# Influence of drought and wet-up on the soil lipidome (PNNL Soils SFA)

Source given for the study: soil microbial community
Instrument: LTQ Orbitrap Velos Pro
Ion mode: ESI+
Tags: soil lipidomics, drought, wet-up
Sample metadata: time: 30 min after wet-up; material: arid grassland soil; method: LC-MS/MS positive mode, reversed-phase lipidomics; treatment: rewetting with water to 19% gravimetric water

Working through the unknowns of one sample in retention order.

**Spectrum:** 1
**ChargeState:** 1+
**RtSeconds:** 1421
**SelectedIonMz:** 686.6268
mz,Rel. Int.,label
95.0850,55,C7H11+
109.1008,46,C8H13+
252.2678,147,C17H34N+
264.2677,424,C18H34N+
265.2516,209,C18H33O+
268.2628,79,C17H34NO+
282.2783,999,C18H36NO+
300.2887,343,C18H38NO2+
318.2993,51,C18H40NO3+
340.2833,58,C20H38NO3+
614.5863,46,C41H76NO2+ (H8O4 lost)
632.5956,243,C41H78NO3+ (3 H2O lost)
650.6066,426,C41H80NO4+ (2 H2O lost)
668.6169,577,C41H82NO5+ (H2O lost)
//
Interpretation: A weak lead: Cer 41:0;O5, C41H83NO6, [M+H]+.

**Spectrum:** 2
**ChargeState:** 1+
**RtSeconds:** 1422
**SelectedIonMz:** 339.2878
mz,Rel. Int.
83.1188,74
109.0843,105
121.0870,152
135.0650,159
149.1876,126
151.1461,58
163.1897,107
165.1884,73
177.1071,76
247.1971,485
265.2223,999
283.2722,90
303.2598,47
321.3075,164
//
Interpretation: Ion formula C21H39O3+; adduct and structure open. This scan alone may not settle the call. Some main peaks are unassigned, so the spectrum may be mixed.

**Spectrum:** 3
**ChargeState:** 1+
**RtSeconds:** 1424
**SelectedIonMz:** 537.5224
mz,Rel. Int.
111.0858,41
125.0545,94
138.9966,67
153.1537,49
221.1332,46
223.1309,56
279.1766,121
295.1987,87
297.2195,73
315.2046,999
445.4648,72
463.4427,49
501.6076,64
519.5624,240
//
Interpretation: Tentative composition C35H69O3+. This scan alone may not settle the call. Some main peaks are unassigned, so the spectrum may be mixed.

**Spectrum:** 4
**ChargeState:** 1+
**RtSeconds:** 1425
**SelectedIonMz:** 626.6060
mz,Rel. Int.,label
95.0849,31,
250.2521,32,
252.2680,35,
262.2523,40,C18H32N+
264.2678,336,C18H34N+
265.2519,125,C18H33O+
268.2629,52,C17H34NO+
282.2784,522,C18H36NO+
286.2734,56,C17H36NO2+
300.2888,535,C18H38NO2+
318.2992,215,C18H40NO3+
326.3409,163,C21H44NO+
590.5858,211,C39H76NO2+ (2 H2O lost)
608.5965,999,C39H78NO3+ (H2O lost)
//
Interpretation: A weak lead: Cer 39:0;O3, C39H79NO4, [M+H]+.

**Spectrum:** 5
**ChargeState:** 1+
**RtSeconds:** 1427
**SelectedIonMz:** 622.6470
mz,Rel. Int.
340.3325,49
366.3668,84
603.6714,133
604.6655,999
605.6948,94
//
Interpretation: Likely inorganic or metal-containing ion.

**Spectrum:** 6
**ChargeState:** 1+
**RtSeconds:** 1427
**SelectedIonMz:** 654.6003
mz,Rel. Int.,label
127.0749,514,C7H11O2+
245.2255,111,C18H29+
262.2521,608,C18H32N+
263.2362,175,C18H31O+
265.2518,150,C18H33O+
280.2625,717,C18H34NO+
282.2783,183,C18H36NO+
298.2733,386,C18H36NO2+
300.2884,155,C18H38NO2+
356.3537,121,
426.3928,238,C26H52NO3+
482.4551,280,C30H60NO3+
618.5775,393,C40H76NO3+ (2 H2O lost)
636.5866,999,
//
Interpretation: Ion formula C40H80NO5+; adduct and structure open. Likely class: Sphingolipids.

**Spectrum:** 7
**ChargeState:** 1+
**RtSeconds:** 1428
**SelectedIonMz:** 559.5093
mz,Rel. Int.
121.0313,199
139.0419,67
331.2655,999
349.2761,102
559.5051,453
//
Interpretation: Ranked ion formulas (unconfirmed): C34H71O3S+ 0.40. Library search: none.

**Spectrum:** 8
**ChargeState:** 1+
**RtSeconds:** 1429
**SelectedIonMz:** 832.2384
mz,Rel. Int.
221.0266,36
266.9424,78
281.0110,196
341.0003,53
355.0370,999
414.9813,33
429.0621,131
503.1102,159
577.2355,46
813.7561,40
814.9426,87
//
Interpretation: Likely siloxane background ion. This scan alone may not settle the call.

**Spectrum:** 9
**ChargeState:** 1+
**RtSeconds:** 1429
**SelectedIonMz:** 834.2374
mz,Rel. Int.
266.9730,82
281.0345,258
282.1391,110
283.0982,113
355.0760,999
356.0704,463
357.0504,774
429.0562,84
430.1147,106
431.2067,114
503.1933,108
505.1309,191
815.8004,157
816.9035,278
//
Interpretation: Likely siloxane background ion. This scan alone may not settle the call.

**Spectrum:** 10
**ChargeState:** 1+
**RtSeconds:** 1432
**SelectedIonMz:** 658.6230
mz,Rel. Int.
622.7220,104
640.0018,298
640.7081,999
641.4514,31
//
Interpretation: Ion formula C40H82NO5+; adduct and structure open. The selected precursor is its M+2 isotope peak.

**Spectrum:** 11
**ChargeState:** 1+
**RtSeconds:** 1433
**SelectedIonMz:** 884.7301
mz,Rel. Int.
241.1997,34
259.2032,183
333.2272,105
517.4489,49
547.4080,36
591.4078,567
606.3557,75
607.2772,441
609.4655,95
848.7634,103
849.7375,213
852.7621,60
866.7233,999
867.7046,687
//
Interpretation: Losses from the precursor: NH3 to 867.7046, H2O to 866.7233. No confident formula. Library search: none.

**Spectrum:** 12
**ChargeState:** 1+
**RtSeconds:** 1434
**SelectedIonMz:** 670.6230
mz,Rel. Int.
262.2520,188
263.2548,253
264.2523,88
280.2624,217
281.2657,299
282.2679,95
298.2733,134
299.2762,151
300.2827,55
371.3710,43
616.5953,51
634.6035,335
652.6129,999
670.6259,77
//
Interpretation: Ion formula C41H82NO5+; adduct and structure open. The selected precursor is its M+2 isotope peak.

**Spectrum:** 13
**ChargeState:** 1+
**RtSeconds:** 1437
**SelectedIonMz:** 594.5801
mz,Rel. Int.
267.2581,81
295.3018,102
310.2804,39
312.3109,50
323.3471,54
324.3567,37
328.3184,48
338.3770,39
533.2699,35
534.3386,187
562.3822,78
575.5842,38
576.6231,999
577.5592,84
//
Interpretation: Tentative composition C38H76NO3+.

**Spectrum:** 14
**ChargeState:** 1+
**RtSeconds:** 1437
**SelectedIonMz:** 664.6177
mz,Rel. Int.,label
95.0849,37,C7H11+
109.1007,31,C8H13+
252.2679,74,C17H34N+
264.2676,310,C18H34N+
265.2517,153,C18H33O+
276.2309,34,C18H30NO+
280.2627,30,C18H34NO+
282.2783,516,C18H36NO+
298.2729,26,C18H36NO2+
300.2887,362,C18H38NO2+
424.3775,42,C26H50NO3+
628.6053,40,
646.6129,249,C42H80NO3+ (H2O lost)
664.6210,999,C42H82NO4+ precursor
//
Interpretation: A weak lead: Cer 42:2;O3, C42H81NO4, [M+H]+.

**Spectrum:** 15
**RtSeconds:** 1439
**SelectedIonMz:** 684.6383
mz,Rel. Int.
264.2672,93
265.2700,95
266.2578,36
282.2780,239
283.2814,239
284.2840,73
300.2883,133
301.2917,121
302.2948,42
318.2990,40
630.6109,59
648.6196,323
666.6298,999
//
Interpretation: Tentative composition C42H84NO5+. The selected precursor is its M+2 isotope peak.

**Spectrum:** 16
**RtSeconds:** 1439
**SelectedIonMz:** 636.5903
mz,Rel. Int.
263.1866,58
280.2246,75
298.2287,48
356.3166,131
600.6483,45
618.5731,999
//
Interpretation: Tentative composition C40H78NO4+.

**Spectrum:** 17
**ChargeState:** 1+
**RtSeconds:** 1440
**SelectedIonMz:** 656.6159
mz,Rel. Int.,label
252.2679,97,C17H34N+
264.2676,404,C18H34N+
265.2516,174,C18H33O+
270.2785,31,
282.2782,999,C18H36NO+
300.2885,452,C18H38NO2+
318.2988,54,C18H40NO3+
356.3509,80,C22H46NO2+
602.5858,51,C40H76NO2+ (3 H2O lost)
620.5955,350,C40H78NO3+ (2 H2O lost)
638.6057,821,C40H80NO4+ (H2O lost)
//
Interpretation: A weak lead: Cer 40:0;O4, C40H81NO5, [M+H]+.

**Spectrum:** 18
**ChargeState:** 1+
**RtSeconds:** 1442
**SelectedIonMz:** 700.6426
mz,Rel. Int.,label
95.0849,55,C7H11+
109.1008,46,C8H13+
252.2680,150,C17H34N+
264.2678,442,C18H34N+
265.2518,204,C18H33O+
282.2783,999,C18H36NO+
300.2887,387,C18H38NO2+
318.2990,60,C18H40NO3+
340.2834,68,C20H38NO3+
365.3401,41,C24H45O2+
628.6006,41,C42H78NO2+ (H8O4 lost)
646.6119,222,C42H80NO3+ (3 H2O lost)
664.6221,419,C42H82NO4+ (2 H2O lost)
682.6320,538,C42H84NO5+ (H2O lost)
//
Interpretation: Ion C42H86NO6+, likely [M+H]+ of C42H85NO6; structure open. Likely class: Sphingolipids.

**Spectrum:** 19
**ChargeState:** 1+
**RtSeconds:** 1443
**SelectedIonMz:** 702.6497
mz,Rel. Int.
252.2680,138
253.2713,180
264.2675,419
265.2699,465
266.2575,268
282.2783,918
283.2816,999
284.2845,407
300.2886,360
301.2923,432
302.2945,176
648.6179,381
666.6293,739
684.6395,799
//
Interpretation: Tentative composition C42H86NO6+. The selected precursor is its M+2 isotope peak.

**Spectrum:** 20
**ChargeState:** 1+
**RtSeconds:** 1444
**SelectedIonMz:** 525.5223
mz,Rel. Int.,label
93.0540,475,C3H9O3+
95.0847,291,C7H11+
97.1004,999,C7H13+
109.1008,240,C8H13+
111.1162,564,C8H15+
125.1317,110,C9H17+
137.9613,81,
155.8507,81,
195.1882,94,
263.9066,83,
340.0683,89,
356.7554,84,
360.7483,80,
419.2658,107,
//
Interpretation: A weak lead: MG O-31:1, C34H68O3, [M+H]+.

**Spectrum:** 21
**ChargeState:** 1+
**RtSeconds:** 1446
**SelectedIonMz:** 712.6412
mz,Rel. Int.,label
95.0850,141,C7H11+
109.1008,101,C8H13+
121.1008,84,C9H13+
245.2258,170,C18H29+
250.2525,104,C17H32N+
262.2523,838,C18H32N+
263.2362,214,C18H31O+
280.2627,961,C18H34NO+
298.2734,460,C18H36NO2+
316.2829,100,C18H38NO3+
338.2682,107,C20H36NO3+
658.6121,324,C43H80NO3+ (3 H2O lost)
676.6225,667,C43H82NO4+ (2 H2O lost)
694.6333,999,C43H84NO5+ (H2O lost)
//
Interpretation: A weak lead: Cer 43:1;O5, C43H85NO6, [M+H]+.

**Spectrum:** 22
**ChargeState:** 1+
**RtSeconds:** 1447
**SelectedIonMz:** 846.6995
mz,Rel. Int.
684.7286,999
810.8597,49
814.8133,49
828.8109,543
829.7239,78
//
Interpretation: Tentative composition C48H96NO10+. This scan alone may not settle the call.

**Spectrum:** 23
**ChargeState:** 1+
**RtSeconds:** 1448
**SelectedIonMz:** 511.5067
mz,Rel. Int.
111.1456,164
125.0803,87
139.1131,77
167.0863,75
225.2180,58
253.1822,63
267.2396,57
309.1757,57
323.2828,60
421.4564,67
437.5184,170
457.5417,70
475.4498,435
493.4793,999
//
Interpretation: Ion formula C33H67O3+; adduct and structure open. This scan alone may not settle the call.

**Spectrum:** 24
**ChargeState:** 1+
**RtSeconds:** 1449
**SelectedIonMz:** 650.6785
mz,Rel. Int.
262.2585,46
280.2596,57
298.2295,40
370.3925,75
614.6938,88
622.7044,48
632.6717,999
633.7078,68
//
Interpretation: Tentative composition C43H88NO2+. This scan alone may not settle the call.

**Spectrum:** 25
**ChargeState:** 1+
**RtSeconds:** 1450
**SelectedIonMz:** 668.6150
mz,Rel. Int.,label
245.2257,137,C18H29+
262.2520,698,C18H32N+
263.2360,179,C18H31O+
264.2672,112,C18H34N+
265.2701,111,
280.2624,757,C18H34NO+
282.2781,180,C18H36NO+
283.2812,168,
298.2731,455,C18H36NO2+
300.2885,177,C18H38NO2+
301.2922,173,
370.3664,117,C23H48NO2+
632.5937,364,C41H78NO3+ (2 H2O lost)
650.6069,999,C41H80NO4+ (H2O lost)
//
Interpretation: Ion C41H82NO5+, likely [M+H]+ of C41H81NO5; structure open.

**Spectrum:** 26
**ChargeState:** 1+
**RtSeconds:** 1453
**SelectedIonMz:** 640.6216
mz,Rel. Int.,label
252.2680,45,C17H34N+
264.2678,368,C18H34N+
265.2517,130,C18H33O+
282.2784,560,C18H36NO+
300.2888,587,C18H38NO2+
318.2992,236,C18H40NO3+
340.3564,176,C22H46NO+
604.6014,206,C40H78NO2+ (2 H2O lost)
622.6113,999,C40H80NO3+ (H2O lost)
//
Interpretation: Probably Cer 40:0;O3, C40H81NO4, as [M+H]+.

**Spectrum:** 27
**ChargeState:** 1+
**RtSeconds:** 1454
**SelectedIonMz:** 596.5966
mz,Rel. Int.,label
266.2835,77,C18H36N+
284.2941,232,C18H38NO+
294.3145,102,C20H40N+
300.3253,61,C19H42NO+
302.3046,35,
312.3252,255,C20H42NO+
328.3571,62,C21H46NO+
330.3356,36,
560.5749,64,C38H74NO+ (2 H2O lost)
578.5850,999,C38H76NO2+ (H2O lost)
//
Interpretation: Probably Cer 38:0;O2, C38H77NO3, as [M+H]+.

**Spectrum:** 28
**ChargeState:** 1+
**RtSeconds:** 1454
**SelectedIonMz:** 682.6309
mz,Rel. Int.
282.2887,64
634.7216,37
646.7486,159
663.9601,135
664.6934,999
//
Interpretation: Ion formula C42H84NO5+; adduct and structure open. This scan alone may not settle the call. Some main peaks are unassigned, so the spectrum may be mixed.

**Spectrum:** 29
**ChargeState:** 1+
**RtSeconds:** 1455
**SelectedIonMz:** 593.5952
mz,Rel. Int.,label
309.3257,290,C20H41N2+
310.3096,999,C20H40NO+
327.3359,467,C20H43N2O+
//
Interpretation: Likely CCCCCCCCCCCCCCCCCC(=O)NCCNC(=O)CCCCCCCCCCCCCCCCC or a close isomer (C38H76N2O2, [M+H]+). Likely class: Fatty Acyls.
Candidates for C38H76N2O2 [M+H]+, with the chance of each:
  CCCCCCCCCCCCCCCCCC(=O)NCCNC(=O)CCCCCCCCCCCCCCCCC 75%
  not listed 25%
